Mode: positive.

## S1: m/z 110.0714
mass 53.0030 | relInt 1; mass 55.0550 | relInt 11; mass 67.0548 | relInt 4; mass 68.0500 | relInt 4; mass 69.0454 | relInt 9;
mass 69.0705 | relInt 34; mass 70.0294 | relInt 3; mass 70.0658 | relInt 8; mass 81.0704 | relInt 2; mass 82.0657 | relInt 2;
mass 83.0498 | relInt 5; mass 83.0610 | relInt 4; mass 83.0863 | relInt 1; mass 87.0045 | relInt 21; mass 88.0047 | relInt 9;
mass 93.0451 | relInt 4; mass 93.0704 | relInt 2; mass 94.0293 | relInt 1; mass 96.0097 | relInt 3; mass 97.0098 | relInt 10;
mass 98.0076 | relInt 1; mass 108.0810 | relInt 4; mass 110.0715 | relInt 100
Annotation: By mass alone: 93.0704 C7H9+, 93.0451 C5H5N2+, 83.0610 C4H7N2+, 83.0498 C5H7O+, 81.0704 C6H9+, 69.0705 C5H9+, 69.0454 C3H5N2+, 68.0500 C4H6N+, 67.0548 C5H7+. No formula scored well. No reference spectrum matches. tR 16.4 min.

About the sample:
Organism or sample type: Nostoc punctiforme
Acquired on: Q Exactive
Preparation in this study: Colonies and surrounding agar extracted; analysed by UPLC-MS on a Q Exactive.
Extract: colony and surrounding agar
Genotype: wild type
Strain: ATCC 29133 (PCC 73102)
Medium: BG11 agar (with nitrogen)
Project: Nostoc punctiforme ATCC 29133
